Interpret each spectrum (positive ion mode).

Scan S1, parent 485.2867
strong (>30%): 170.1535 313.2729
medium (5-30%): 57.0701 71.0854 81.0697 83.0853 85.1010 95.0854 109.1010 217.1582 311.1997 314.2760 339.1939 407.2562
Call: Probably LPG 16:0, C22H45O9P, as [M+H]+. Retention time: 6.4 min.
Fragment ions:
  407.2562: C20H40O6P+
  313.2729: C19H37O3+
  217.1582: C15H21O+
  109.1010: C8H13+
  95.0854: C7H11+
  85.1010: C6H13+
  83.0853: C6H11+
  81.0697: C6H9+
  71.0854: C5H11+
  57.0701: C4H9+

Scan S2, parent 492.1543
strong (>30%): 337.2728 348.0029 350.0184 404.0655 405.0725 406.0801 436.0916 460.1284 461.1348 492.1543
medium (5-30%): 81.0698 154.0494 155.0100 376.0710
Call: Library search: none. No formula scored well. Losses from the precursor: CH4O to 460.1284, C4H8 to 436.0916. Fragments with one fitting formula: 154.0494 C7H8NO3+, 81.0698 C6H9+. Retention time: 6.2 min.

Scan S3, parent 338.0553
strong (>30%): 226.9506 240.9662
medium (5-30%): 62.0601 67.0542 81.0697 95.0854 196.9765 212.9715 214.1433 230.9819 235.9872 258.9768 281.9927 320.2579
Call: Reads as inorganic or metal-containing ion. Retention time: 6.0 min.

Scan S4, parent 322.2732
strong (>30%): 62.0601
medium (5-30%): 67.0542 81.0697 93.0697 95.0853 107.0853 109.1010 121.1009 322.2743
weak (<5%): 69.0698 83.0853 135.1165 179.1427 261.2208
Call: A weak lead: NAE 18:3, C20H35NO2, [M+H]+. Retention time: 6.7 min.
Fragment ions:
  322.2743: precursor
  261.2208: C18H29O+
  179.1427: C12H19O+
  135.1165: C10H15+
  109.1010: C8H13+
  107.0853: C8H11+
  95.0853: C7H11+
  93.0697: C7H9+
  83.0853: C6H11+
  81.0697: C6H9+
  69.0698: C5H9+
  67.0542: C5H7+
  62.0601: C2H8NO+

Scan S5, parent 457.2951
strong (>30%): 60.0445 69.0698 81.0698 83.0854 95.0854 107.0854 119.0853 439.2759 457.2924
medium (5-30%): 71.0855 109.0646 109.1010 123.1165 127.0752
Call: Tentative composition C28H41O5+. Retention time: 6.5 min.
Fragment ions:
  457.2924: precursor
  127.0752: C7H11O2+
  123.1165: C9H15+
  119.0853: C9H11+
  109.1010: C8H13+
  109.0646: C7H9O+
  107.0854: C8H11+
  95.0854: C7H11+
  83.0854: C6H11+
  81.0698: C6H9+
  71.0855: C5H11+
  69.0698: C5H9+

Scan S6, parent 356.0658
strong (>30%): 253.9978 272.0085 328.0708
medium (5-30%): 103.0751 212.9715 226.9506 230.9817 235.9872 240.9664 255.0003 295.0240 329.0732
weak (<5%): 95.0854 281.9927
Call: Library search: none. No formula scored well. Losses from the precursor: CO to 328.0708. Fragments with one fitting formula: 103.0751 C5H11O2+. Retention time: 6.0 min.

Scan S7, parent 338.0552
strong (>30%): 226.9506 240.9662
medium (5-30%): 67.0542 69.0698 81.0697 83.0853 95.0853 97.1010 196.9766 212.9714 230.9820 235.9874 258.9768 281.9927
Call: Reads as inorganic or metal-containing ion. Retention time: 6.5 min.

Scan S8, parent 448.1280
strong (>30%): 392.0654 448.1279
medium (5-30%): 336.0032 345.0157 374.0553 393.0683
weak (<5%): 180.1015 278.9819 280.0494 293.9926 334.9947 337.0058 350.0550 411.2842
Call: Reads as metal adduct ion. Retention time: 5.9 min.

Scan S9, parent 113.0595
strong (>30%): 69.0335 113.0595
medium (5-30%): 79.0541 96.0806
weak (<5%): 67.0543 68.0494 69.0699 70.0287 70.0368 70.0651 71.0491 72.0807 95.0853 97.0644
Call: Tentatively (Hydroxyethyl)methacrylate, C=C(C)C(=O)OCCO (C6H10O3, [M+H-H2O]+). Retention time: 6.3 min.
Fragment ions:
  113.0595: precursor
  69.0699: C5H9+
  69.0335: C4H5O+
  67.0543: C5H7+
Candidates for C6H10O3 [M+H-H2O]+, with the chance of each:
  (Hydroxyethyl)methacrylate, C=C(C)C(=O)OCCO (0.67)
  none of these (0.33)

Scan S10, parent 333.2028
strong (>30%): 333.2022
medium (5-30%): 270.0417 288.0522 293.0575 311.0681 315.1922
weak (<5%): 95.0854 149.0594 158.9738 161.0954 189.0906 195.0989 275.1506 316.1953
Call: Likely formula C18H30O4 ([M+Na]+, ion C18H30NaO4+). Retention time: 6.6 min.

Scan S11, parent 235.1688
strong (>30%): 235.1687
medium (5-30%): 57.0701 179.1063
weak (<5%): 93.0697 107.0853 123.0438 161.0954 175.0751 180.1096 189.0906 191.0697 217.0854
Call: Likely 3,5-Ditert-butyl-4-hydroxybenzaldehyde, CC(C)(C)c1cc(C=O)cc(C(C)(C)C)c1O (C15H22O2, [M+H]+). Retention time: 6.6 min.
Fragment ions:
  235.1687: precursor
  179.1063: C11H15O2+
  123.0438: C7H7O2+
  107.0853: C8H11+
  93.0697: C7H9+
  57.0701: C4H9+
Candidates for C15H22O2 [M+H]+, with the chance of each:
  3,5-Ditert-butyl-4-hydroxybenzaldehyde, CC(C)(C)c1cc(C=O)cc(C(C)(C)C)c1O (0.86)
  3,5-Di-tert-butylsalicylaldehyde, CC(C)(C)c1cc(C=O)c(O)c(C(C)(C)C)c1 (0.06)
  none of these (0.08)

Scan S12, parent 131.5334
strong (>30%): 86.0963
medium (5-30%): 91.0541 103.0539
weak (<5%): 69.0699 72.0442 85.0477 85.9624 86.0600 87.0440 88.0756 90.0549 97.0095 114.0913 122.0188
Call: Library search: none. No formula scored well. Retention time: 6.5 min.

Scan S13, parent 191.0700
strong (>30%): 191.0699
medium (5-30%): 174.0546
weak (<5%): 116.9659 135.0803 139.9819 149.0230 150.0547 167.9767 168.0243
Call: Ion formula C11H11O3+; adduct and structure open. A better scan would help confirm this. Retention time: 6.0 min.

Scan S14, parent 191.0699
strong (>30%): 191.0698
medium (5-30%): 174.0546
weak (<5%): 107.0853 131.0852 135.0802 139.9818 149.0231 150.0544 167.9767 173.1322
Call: Reads as calcium adduct ion (CaC5H15N2O3+). Retention time: 6.6 min.

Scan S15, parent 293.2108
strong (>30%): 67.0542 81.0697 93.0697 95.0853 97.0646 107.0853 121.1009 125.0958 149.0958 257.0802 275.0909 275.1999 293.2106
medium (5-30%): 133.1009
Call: Ion formula C18H29O3+; adduct and structure open. Retention time: 6.5 min.
Fragment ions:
  293.2106: precursor
  275.1999: C18H27O2+
  149.0958: C10H13O+
  133.1009: C10H13+
  125.0958: C8H13O+
  107.0853: C8H11+
  97.0646: C6H9O+
  95.0853: C7H11+
  93.0697: C7H9+
  81.0697: C6H9+
  67.0542: C5H7+

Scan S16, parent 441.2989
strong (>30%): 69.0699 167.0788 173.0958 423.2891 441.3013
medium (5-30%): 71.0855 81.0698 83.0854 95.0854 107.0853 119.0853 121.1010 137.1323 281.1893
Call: Ion formula C28H41O4+; adduct and structure open. A better scan would help confirm this. Retention time: 6.7 min.
Fragment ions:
  441.3013: precursor
  423.2891: C28H39O3+
  281.1893: C20H25O+
  173.0958: C12H13O+
  137.1323: C10H17+
  119.0853: C9H11+
  107.0853: C8H11+
  95.0854: C7H11+
  83.0854: C6H11+
  81.0698: C6H9+
  71.0855: C5H11+
  69.0699: C5H9+

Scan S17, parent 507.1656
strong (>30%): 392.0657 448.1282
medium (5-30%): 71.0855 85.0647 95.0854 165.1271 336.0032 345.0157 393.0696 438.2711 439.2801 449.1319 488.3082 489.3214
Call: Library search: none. No formula scored well. Fragments with one fitting formula: 165.1271 C11H17O+, 95.0854 C7H11+, 85.0647 C5H9O+, 71.0855 C5H11+. Retention time: 5.8 min.

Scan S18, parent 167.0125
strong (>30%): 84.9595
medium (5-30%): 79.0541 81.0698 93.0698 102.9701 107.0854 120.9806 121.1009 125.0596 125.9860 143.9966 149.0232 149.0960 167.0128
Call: Reads as calcium adduct ion (CaC5H7N2O2+). Retention time: 6.3 min.

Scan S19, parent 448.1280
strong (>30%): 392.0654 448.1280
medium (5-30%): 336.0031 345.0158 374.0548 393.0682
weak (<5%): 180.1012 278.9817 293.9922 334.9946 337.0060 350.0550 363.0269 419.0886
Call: Reads as metal adduct ion. Retention time: 6.7 min.

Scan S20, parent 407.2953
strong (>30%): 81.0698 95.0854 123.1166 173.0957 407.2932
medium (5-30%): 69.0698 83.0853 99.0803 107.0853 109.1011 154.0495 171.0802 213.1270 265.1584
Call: Tentative composition C28H39O2+. Retention time: 6.0 min.
Fragment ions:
  407.2932: precursor
  265.1584: C19H21O+
  213.1270: C15H17O+
  173.0957: C12H13O+
  171.0802: C12H11O+
  123.1166: C9H15+
  109.1011: C8H13+
  107.0853: C8H11+
  99.0803: C6H11O+
  95.0854: C7H11+
  83.0853: C6H11+
  81.0698: C6H9+
  69.0698: C5H9+
Candidates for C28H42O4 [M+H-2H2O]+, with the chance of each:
  CC(C)C(C)C=CC(C)C1CC(=O)C2=C3C(O)C4OC45CC(O)CCC5(C)C3CCC21C (0.05)
  CC(C)C(C)C=CC(C)C1CC2OC23C2=CC(=O)C4(O)CC(O)CCC4(C)C2CCC13C (0.05)
  none of these (0.90)

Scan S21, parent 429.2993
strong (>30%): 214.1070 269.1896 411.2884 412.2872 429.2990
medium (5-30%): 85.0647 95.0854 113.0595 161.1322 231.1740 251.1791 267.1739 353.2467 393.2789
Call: Likely formula C27H40O4 ([M+H]+, ion C27H41O4+). Likely class: Steroids and steroid derivatives. Retention time: 5.8 min.
Fragment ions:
  429.2990: precursor
  411.2884: C27H39O3+
  393.2789: C27H37O2+
  353.2467: C24H33O2+
  269.1896: C19H25O+
  267.1739: C19H23O+
  251.1791: C19H23+
  231.1740: C16H23O+
  161.1322: C12H17+
  113.0595: C6H9O2+
  95.0854: C7H11+
  85.0647: C5H9O+

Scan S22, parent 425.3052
strong (>30%): 69.0699 71.0855 81.0698 95.0854 97.0283 107.0853 407.2965 425.3072
medium (5-30%): 83.0854 123.1167 173.0958 211.1117 251.1790 293.1892
Call: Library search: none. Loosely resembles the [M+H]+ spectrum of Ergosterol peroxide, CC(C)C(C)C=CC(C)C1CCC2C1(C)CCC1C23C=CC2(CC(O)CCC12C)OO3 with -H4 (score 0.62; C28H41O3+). Candidate ion formulas, none certain: C28H41O3+ 0.86. Under C28H41O3+: assigned ions: 293.1892 C21H25O+, 251.1790 C19H23+, 211.1117 C15H15O+, 173.0958 C12H13O+, 123.1167 C9H15+, 107.0853 C8H11+, 97.0283 C5H5O2+, 95.0854 C7H11+, 83.0854 C6H11+, 81.0698 C6H9+, 71.0855 C5H11+, 69.0699 C5H9+. Retention time: 6.5 min.

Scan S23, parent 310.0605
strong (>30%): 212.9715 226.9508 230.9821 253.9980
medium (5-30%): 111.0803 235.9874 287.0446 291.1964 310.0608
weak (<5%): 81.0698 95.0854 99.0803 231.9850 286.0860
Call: Reads as inorganic or metal-containing ion. Retention time: 6.0 min.

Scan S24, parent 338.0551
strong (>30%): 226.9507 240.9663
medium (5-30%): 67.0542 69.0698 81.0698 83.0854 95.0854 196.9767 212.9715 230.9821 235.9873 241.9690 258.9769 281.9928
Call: Reads as inorganic or metal-containing ion. A better scan would help confirm this. Retention time: 6.7 min.

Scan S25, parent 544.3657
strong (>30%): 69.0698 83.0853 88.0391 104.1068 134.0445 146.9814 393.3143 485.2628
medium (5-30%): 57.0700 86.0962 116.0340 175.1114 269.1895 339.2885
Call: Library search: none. No formula scored well. Fragments with one fitting formula: 116.0340 C4H6NO3+, 104.1068 C5H14NO+, 88.0391 C3H6NO2+, 86.0962 C5H12N+, 83.0853 C6H11+, 69.0698 C5H9+, 57.0700 C4H9+. Retention time: 6.6 min.

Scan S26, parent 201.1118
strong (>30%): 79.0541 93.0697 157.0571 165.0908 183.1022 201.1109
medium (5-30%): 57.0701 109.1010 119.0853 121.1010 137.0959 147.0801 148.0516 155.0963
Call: Likely formula C10H16O4 ([M+H]+, ion C10H17O4+). Retention time: 6.0 min.
Fragment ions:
  201.1109: precursor
  183.1022: C10H15O3+
  165.0908: C10H13O2+
  147.0801: C10H11O+
  137.0959: C9H13O+
  119.0853: C9H11+
  109.1010: C8H13+
  93.0697: C7H9+
  79.0541: C6H7+
  57.0701: C4H9+

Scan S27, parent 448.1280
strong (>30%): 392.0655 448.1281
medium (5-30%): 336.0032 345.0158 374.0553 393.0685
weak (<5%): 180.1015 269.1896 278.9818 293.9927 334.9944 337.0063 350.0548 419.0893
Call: Reads as metal adduct ion. Retention time: 6.4 min.

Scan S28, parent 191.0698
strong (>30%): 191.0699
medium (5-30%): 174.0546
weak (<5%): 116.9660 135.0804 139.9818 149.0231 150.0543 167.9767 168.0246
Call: Ion formula C11H11O3+; adduct and structure open. A better scan would help confirm this. Retention time: 6.2 min.

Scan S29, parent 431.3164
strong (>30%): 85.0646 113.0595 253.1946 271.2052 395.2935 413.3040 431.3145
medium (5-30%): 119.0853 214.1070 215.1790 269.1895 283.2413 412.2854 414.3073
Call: Likely formula C27H42O4 ([M+H]+, ion C27H43O4+). Likely class: Steroids and steroid derivatives. Retention time: 6.0 min.
Fragment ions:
  431.3145: precursor
  413.3040: C27H41O3+
  395.2935: C27H39O2+
  283.2413: C21H31+
  271.2052: C19H27O+
  269.1895: C19H25O+
  253.1946: C19H25+
  215.1790: C16H23+
  119.0853: C9H11+
  113.0595: C6H9O2+
  85.0646: C5H9O+

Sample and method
Species: Alternaria
MS platform: Q Exactive
Study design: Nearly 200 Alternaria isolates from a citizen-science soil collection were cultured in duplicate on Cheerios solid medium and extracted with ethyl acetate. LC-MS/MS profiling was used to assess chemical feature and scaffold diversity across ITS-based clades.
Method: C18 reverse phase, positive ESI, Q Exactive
Material: fungal culture extract
Time: 3 weeks
Extract: ethyl acetate
Dataset: Chemical and Genetic Fungal Diversity
MassIVE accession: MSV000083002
